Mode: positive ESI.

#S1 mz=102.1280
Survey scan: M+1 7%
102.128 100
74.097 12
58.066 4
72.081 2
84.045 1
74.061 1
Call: Likely Triethylamine, CCN(CC)CC (C6H15N, [M+H]+). Likely class: Organonitrogen compounds. It comes off at 5.2 min. CE 35.
Peak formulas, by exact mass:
58.066 C3H8N+
72.081 C4H10N+
74.097 C4H12N+
102.128 C6H16N+ (precursor)
Candidates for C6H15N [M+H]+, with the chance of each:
Triethylamine, CCN(CC)CC, p=0.77
not listed, p=0.23

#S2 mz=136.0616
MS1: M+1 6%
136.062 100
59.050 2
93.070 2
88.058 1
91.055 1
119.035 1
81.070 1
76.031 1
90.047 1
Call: The ion is C5H6N5+. A better scan would help confirm this. It comes off at 4.7 min. CE 35.

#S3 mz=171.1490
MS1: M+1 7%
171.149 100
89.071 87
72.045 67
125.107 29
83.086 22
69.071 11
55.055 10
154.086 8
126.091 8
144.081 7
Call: Tentatively 3-Cyclohexyl-1,1-dimethylurea, CN(C)C(=O)NC1CCCCC1 or a related isomer (C9H18N2O, [M+H]+). It comes off at 5.1 min. CE 35.
Peak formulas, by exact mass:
55.055 C4H7+
69.071 C5H9+
72.045 C3H6NO+
83.086 C6H11+
89.071 C3H9N2O+
125.107 C7H13N2+
126.091 C7H12NO+
171.149 C9H19N2O+ (precursor)
Candidates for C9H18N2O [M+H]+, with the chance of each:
3-Cyclohexyl-1,1-dimethylurea, CN(C)C(=O)NC1CCCCC1, p=0.32
not listed, p=0.68

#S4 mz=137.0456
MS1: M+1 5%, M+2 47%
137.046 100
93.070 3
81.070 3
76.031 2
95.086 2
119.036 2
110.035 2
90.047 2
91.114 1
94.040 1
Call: Ion C5H5N4O+, likely [M+H]+ of C5H4N4O; structure open. It comes off at 4.9 min. CE 35.

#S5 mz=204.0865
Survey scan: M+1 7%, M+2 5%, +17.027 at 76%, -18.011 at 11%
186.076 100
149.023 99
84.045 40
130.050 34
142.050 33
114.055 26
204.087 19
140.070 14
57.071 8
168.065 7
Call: Ion C8H14NO5+, likely [M+H]+ of C8H13NO5; structure open. Likely class: Carboxylic acids and derivatives. It comes off at 4.9 min. CE 35.
Peak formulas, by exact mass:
57.071 C4H9+
84.045 C4H6NO+
114.055 C5H8NO2+
130.050 C5H8NO3+
140.070 C7H10NO2+
142.050 C6H8NO3+
168.065 C8H10NO3+
186.076 C8H12NO4+
204.087 C8H14NO5+ (precursor)
Candidates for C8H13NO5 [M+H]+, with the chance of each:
CC(C(O)O)N1C(=O)CCC1C(=O)O (in silico), p=0.08
1-(2,3-dihydroxypropyl)-5-oxopyrrolidine-2-carboxylic acid, O=C(O)C1CCC(=O)N1CC(O)CO, p=0.06
not listed, p=0.86

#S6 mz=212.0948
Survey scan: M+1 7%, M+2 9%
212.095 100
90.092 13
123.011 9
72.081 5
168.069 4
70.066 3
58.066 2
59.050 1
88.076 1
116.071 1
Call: The ion is C7H18NO4S+. Likely class: Organic sulfonic acids and derivatives. It comes off at 4.8 min. CE 35.
Peak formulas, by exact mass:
58.066 C3H8N+
59.050 C3H7O+
70.066 C4H8N+
72.081 C4H10N+
88.076 C4H10NO+
90.092 C4H12NO+
116.071 C5H10NO2+
123.011 C3H7O3S+
168.069 C5H14NO3S+
212.095 C7H18NO4S+ (precursor)
Candidates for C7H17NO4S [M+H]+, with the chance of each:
C[N+](C)(CCO)CCCS(=O)(=O)[O-], p=0.30
not listed, p=0.70

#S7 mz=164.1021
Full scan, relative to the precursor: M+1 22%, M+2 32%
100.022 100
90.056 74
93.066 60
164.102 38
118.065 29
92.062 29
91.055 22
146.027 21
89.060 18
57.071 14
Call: Small ions: 90.056 C3H8NO2+, 89.060 C4H9O2+. Often a marker: 89.060 (polyethylene glycol unit); isomers are possible. It comes off at 4.6 min. CE 35.

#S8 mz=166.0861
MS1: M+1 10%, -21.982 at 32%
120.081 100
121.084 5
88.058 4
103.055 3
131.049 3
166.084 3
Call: Tentatively Phenylalanine, NC(Cc1ccccc1)C(=O)O or a related isomer (C9H11NO2, [M+H]+). Likely class: Carboxylic acids and derivatives. It comes off at 5.2 min. CE 35.
Peak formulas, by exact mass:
120.081 C8H10N+
Candidates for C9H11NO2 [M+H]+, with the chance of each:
Phenylalanine, NC(Cc1ccccc1)C(=O)O, p=0.46
not listed, p=0.54

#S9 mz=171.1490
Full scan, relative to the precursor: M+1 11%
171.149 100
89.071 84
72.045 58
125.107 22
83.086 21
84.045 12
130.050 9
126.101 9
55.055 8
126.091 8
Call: Tentatively 3-Cyclohexyl-1,1-dimethylurea, CN(C)C(=O)NC1CCCCC1 or a related isomer (C9H18N2O, [M+H]+). It comes off at 4.8 min. CE 35.
Peak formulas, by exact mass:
55.055 C4H7+
72.045 C3H6NO+
83.086 C6H11+
84.045 C4H6NO+
89.071 C3H9N2O+
125.107 C7H13N2+
126.091 C7H12NO+
171.149 C9H19N2O+ (precursor)
Candidates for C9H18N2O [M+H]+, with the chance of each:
3-Cyclohexyl-1,1-dimethylurea, CN(C)C(=O)NC1CCCCC1, p=0.31
not listed, p=0.69

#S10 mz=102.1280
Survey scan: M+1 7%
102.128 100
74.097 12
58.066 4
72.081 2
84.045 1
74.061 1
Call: Likely Triethylamine, CCN(CC)CC (C6H15N, [M+H]+). Likely class: Organonitrogen compounds. It comes off at 4.7 min. CE 35.
Peak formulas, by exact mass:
58.066 C3H8N+
72.081 C4H10N+
74.097 C4H12N+
102.128 C6H16N+ (precursor)
Candidates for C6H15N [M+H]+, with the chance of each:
Triethylamine, CCN(CC)CC, p=0.77
not listed, p=0.23

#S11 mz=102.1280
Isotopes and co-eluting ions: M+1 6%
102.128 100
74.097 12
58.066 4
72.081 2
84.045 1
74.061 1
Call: Likely Triethylamine, CCN(CC)CC (C6H15N, [M+H]+). Likely class: Organonitrogen compounds. It comes off at 5.0 min. CE 35.
Peak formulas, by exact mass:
58.066 C3H8N+
72.081 C4H10N+
74.097 C4H12N+
102.128 C6H16N+ (precursor)
Candidates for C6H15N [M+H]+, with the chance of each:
Triethylamine, CCN(CC)CC, p=0.77
not listed, p=0.23

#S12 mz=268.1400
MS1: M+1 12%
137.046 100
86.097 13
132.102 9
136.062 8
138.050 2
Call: Ion C11H18N5O3+, likely [M+H]+ of C11H17N5O3; structure open. Likely class: Carboxylic acids and derivatives. It comes off at 5.2 min. CE 35.
Peak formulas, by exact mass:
86.097 C5H12N+
132.102 C6H14NO2+
136.062 C5H6N5+
137.046 C5H5N4O+

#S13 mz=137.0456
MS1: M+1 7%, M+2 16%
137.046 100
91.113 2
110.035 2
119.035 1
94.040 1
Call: Ion C5H5N4O+, likely [M+H]+ of C5H4N4O; structure open. It comes off at 5.2 min. CE 35.
Peak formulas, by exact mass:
94.040 C4H4N3+
110.035 C4H4N3O+
119.035 C5H3N4+
137.046 C5H5N4O+ (precursor)
Candidates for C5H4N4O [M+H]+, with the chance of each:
Hypoxanthine, Oc1ncnc2nc[nH]c12, p=0.32
Allopurinol, Oc1ncnc2n[nH]cc12, p=0.08
3-hydroxyimidazo[4,5-b]pyrazine, On1cnc2nccnc21, p=0.04
not listed, p=0.56

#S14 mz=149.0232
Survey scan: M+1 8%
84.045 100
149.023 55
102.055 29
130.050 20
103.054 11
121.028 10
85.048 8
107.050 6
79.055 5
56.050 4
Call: Ion formula probably C8H5O3+. May be an in-source fragment. Some main peaks are unassigned, so the spectrum may be mixed. It comes off at 4.8 min. CE 35.

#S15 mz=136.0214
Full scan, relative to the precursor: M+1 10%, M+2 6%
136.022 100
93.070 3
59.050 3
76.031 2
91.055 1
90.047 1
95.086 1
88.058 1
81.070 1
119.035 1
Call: Not annotated. It comes off at 4.9 min. CE 35.

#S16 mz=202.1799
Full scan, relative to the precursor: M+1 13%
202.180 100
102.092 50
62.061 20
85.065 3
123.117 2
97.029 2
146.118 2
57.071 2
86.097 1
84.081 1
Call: Likely 4-Hydroxy-1-(2-hydroxyethyl)-2,2,6,6-tetramethylpiperidine, CC1(C)CC(O)CC(C)(C)N1CCO (C11H23NO2, [M+H]+). Likely class: Piperidines. It comes off at 4.7 min. CE 35.
Peak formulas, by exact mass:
62.061 C2H8NO+
85.065 C5H9O+
102.092 C5H12NO+
123.117 C9H15+
202.180 C11H24NO2+ (precursor)
Candidates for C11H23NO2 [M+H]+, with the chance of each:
4-Hydroxy-1-(2-hydroxyethyl)-2,2,6,6-tetramethylpiperidine, CC1(C)CC(O)CC(C)(C)N1CCO, p=0.78
1-(2-hydroxyethyl)-2,2,5,6-tetramethylpiperidin-4-ol, CC1C(O)CC(C)(C)N(CCO)C1C, p=0.04
1-(2-hydroxyethyl)-2,2,5,5-tetramethylpiperidin-4-ol, CC1(C)CN(CCO)C(C)(C)CC1O, p=0.04
not listed, p=0.14

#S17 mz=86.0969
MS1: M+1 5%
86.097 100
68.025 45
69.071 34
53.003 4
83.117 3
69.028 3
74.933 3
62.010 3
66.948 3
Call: Ion formula probably C5H12N+. It comes off at 4.9 min. CE 35.

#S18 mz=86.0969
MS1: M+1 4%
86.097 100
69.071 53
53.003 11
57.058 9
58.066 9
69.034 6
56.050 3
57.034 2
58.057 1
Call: Mass differences fit NH3 to 69.071, C2H4 to 58.066. It comes off at 4.7 min. CE 35.

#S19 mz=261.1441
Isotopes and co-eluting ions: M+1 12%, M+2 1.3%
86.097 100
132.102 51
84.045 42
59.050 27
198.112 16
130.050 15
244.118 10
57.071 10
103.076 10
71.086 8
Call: Tentatively 2-[[(4S)-4-amino-4-carboxybutanoyl]amino]hexanoic acid, CCCCC(NC(=O)CCC(N)C(=O)O)C(=O)O or a related isomer (C11H20N2O5, [M+H]+). Likely class: Carboxylic acids and derivatives. It comes off at 4.8 min. CE 35.
Peak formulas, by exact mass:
57.071 C4H9+
59.050 C3H7O+
71.086 C5H11+
84.045 C4H6NO+
86.097 C5H12N+
103.076 C5H11O2+
130.050 C5H8NO3+
132.102 C6H14NO2+
198.112 C10H16NO3+
Candidates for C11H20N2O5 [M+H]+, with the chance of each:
gamma-Glutamylleucine, CC(C)CC(NC(=O)CCC(N)C(=O)O)C(=O)O, p=0.30
gamma-Glu-Ile, CCC(C)C(NC(=O)CCC(N)C(=O)O)C(=O)O, p=0.15
2-[[(4S)-4-amino-4-carboxybutanoyl]amino]hexanoic acid, CCCCC(NC(=O)CCC(N)C(=O)O)C(=O)O, p=0.08
not listed, p=0.47

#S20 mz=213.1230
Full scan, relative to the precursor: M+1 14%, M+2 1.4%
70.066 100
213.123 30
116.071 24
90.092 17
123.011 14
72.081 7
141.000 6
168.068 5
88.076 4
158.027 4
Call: Tentatively Pro-Pro, O=C(O)C1CCCN1C(=O)C1CCCN1 or a related isomer (C10H16N2O3, [M+H]+). Likely class: Carboxylic acids and derivatives. It comes off at 5.0 min. CE 35.
Peak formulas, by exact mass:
70.066 C4H8N+
72.081 C4H10N+
88.076 C4H10NO+
90.092 C4H12NO+
116.071 C5H10NO2+
213.123 C10H17N2O3+ (precursor)
Candidates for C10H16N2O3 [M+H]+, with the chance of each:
Pro-Pro, O=C(O)C1CCCN1C(=O)C1CCCN1, p=0.58
not listed, p=0.42

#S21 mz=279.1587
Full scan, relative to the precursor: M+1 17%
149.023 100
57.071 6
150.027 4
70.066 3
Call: Tentatively Dibutyl phthalate, CCCCOC(=O)c1ccccc1C(=O)OCCCC or a related isomer (C16H22O4, [M+H]+). Likely class: Benzene and substituted derivatives. It comes off at 4.9 min. CE 35.
Peak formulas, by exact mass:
57.071 C4H9+
149.023 C8H5O3+
Candidates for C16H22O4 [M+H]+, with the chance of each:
Dibutyl phthalate, CCCCOC(=O)c1ccccc1C(=O)OCCCC, p=0.55
Diisobutyl phthalate, CC(C)COC(=O)c1ccccc1C(=O)OCC(C)C, p=0.11
not listed, p=0.34

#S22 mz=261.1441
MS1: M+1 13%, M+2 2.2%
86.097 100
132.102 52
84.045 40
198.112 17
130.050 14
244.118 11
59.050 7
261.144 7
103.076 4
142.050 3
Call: Tentatively 2-[[(4S)-4-amino-4-carboxybutanoyl]amino]hexanoic acid, CCCCC(NC(=O)CCC(N)C(=O)O)C(=O)O or a related isomer (C11H20N2O5, [M+H]+). Likely class: Carboxylic acids and derivatives. It comes off at 5.0 min. CE 35.
Peak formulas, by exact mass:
59.050 C3H7O+
84.045 C4H6NO+
86.097 C5H12N+
130.050 C5H8NO3+
132.102 C6H14NO2+
198.112 C10H16NO3+
261.144 C11H21N2O5+ (precursor)
Candidates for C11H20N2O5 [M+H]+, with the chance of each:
gamma-Glutamylleucine, CC(C)CC(NC(=O)CCC(N)C(=O)O)C(=O)O, p=0.30
gamma-Glu-Ile, CCC(C)C(NC(=O)CCC(N)C(=O)O)C(=O)O, p=0.15
2-[[(4S)-4-amino-4-carboxybutanoyl]amino]hexanoic acid, CCCCC(NC(=O)CCC(N)C(=O)O)C(=O)O, p=0.08
not listed, p=0.47

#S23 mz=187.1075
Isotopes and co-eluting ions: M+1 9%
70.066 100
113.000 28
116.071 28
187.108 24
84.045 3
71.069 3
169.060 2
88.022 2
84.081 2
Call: Tentatively Alanyl-proline, CC(N)C(=O)N1CCCC1C(=O)O or a related isomer (C8H14N2O3, [M+H]+). Likely class: Carboxylic acids and derivatives. It comes off at 5.0 min. CE 35.
Peak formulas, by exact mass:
70.066 C4H8N+
116.071 C5H10NO2+
187.108 C8H15N2O3+ (precursor)
Candidates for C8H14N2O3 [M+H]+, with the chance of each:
Alanyl-proline, CC(N)C(=O)N1CCCC1C(=O)O, p=0.67
not listed, p=0.33

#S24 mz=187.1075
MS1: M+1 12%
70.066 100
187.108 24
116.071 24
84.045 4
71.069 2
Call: Tentatively Alanyl-proline, CC(N)C(=O)N1CCCC1C(=O)O or a related isomer (C8H14N2O3, [M+H]+). Likely class: Carboxylic acids and derivatives. It comes off at 4.6 min. CE 35.
Peak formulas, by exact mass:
70.066 C4H8N+
116.071 C5H10NO2+
187.108 C8H15N2O3+ (precursor)
Candidates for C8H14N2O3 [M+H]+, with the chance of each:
Alanyl-proline, CC(N)C(=O)N1CCCC1C(=O)O, p=0.68
not listed, p=0.32

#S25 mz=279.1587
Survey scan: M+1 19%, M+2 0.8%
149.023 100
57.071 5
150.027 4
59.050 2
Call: Tentatively Dibutyl phthalate, CCCCOC(=O)c1ccccc1C(=O)OCCCC or a related isomer (C16H22O4, [M+H]+). Likely class: Benzene and substituted derivatives. It comes off at 4.8 min. CE 35.
Peak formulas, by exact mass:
57.071 C4H9+
149.023 C8H5O3+
Candidates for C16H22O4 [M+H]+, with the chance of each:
Dibutyl phthalate, CCCCOC(=O)c1ccccc1C(=O)OCCCC, p=0.55
Diisobutyl phthalate, CC(C)COC(=O)c1ccccc1C(=O)OCC(C)C, p=0.11
not listed, p=0.34

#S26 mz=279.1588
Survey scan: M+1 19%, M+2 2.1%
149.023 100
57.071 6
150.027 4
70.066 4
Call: Tentatively Dibutyl phthalate, CCCCOC(=O)c1ccccc1C(=O)OCCCC or a related isomer (C16H22O4, [M+H]+). Likely class: Benzene and substituted derivatives. It comes off at 4.6 min. CE 35.
Peak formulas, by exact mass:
57.071 C4H9+
149.023 C8H5O3+
Candidates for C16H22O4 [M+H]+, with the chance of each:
Dibutyl phthalate, CCCCOC(=O)c1ccccc1C(=O)OCCCC, p=0.55
Diisobutyl phthalate, CC(C)COC(=O)c1ccccc1C(=O)OCC(C)C, p=0.11
not listed, p=0.34

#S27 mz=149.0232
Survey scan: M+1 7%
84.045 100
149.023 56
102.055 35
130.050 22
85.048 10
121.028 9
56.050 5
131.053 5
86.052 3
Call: Ion formula probably C8H5O3+. May be an in-source fragment. Some main peaks are unassigned, so the spectrum may be mixed. It comes off at 5.0 min. CE 35.

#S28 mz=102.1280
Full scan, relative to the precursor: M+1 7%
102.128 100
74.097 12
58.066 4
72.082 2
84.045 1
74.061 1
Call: Likely Triethylamine, CCN(CC)CC (C6H15N, [M+H]+). Likely class: Organonitrogen compounds. It comes off at 4.8 min. CE 35.
Peak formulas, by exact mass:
58.066 C3H8N+
72.082 C4H10N+
74.097 C4H12N+
102.128 C6H16N+ (precursor)
Candidates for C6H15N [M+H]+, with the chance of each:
Triethylamine, CCN(CC)CC, p=0.77
not listed, p=0.23

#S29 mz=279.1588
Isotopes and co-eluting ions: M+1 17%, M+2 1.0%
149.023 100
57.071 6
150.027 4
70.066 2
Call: Tentatively Dibutyl phthalate, CCCCOC(=O)c1ccccc1C(=O)OCCCC or a related isomer (C16H22O4, [M+H]+). Likely class: Benzene and substituted derivatives. It comes off at 5.1 min. CE 35.
Peak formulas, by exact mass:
57.071 C4H9+
149.023 C8H5O3+
Candidates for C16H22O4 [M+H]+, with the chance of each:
Dibutyl phthalate, CCCCOC(=O)c1ccccc1C(=O)OCCCC, p=0.55
Diisobutyl phthalate, CC(C)COC(=O)c1ccccc1C(=O)OCC(C)C, p=0.11
not listed, p=0.34

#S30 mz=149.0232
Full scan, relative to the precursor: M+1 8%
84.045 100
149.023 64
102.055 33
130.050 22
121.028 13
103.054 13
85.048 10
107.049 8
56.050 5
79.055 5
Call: Ion formula probably C8H5O3+. May be an in-source fragment. Some main peaks are unassigned, so the spectrum may be mixed. It comes off at 4.6 min. CE 35.

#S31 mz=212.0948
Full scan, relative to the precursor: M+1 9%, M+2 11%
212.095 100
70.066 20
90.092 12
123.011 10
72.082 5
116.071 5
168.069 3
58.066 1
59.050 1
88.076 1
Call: Ion formula probably C7H18NO4S+. It comes off at 5.2 min. CE 35.
Peak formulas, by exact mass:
58.066 C3H8N+
59.050 C3H7O+
70.066 C4H8N+
72.082 C4H10N+
90.092 C4H12NO+
116.071 C5H10NO2+
123.011 C3H7O3S+
168.069 C5H14NO3S+
212.095 C7H18NO4S+ (precursor)
Candidates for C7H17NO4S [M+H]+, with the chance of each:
C[N+](C)(CCO)CCCS(=O)(=O)[O-], p=0.46
not listed, p=0.54

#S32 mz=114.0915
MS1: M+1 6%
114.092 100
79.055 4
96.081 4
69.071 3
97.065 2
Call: Likely Caprolactam, OC1=NCCCCC1 (C6H11NO, [M+H]+). It comes off at 4.6 min. CE 35.
Peak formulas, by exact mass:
69.071 C5H9+
79.055 C6H7+
96.081 C6H10N+
97.065 C6H9O+
114.092 C6H12NO+ (precursor)
Candidates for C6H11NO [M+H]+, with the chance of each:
Caprolactam, OC1=NCCCCC1, p=0.72
not listed, p=0.28

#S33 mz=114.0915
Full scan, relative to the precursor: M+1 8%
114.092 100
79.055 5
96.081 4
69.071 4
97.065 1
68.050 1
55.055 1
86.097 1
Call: [M+H]+ of C6H11NO; probably Caprolactam, OC1=NCCCCC1 or a near isomer. It comes off at 4.8 min. CE 35.
Peak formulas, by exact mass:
55.055 C4H7+
68.050 C4H6N+
69.071 C5H9+
79.055 C6H7+
86.097 C5H12N+
96.081 C6H10N+
97.065 C6H9O+
114.092 C6H12NO+ (precursor)
Candidates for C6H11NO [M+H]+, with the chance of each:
Caprolactam, OC1=NCCCCC1, p=0.36
Cyclohexanone oxime, ON=C1CCCCC1, p=0.07
not listed, p=0.57

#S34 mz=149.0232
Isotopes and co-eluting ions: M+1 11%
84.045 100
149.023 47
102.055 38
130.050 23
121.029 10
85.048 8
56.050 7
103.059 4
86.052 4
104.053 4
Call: Ion formula probably C8H5O3+. May be an in-source fragment. Some main peaks are unassigned, so the spectrum may be mixed. It comes off at 5.1 min. CE 35.

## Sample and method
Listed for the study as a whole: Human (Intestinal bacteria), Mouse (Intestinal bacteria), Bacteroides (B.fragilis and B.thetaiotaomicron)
Instrument: Thermo Q-Exactive HF
Treatment: 13C-labelled inulin tracer
Method: HILIC-HRMS
Time: 24 h
Material: microbial cells
Sample metadata: sample source: Human feces
Data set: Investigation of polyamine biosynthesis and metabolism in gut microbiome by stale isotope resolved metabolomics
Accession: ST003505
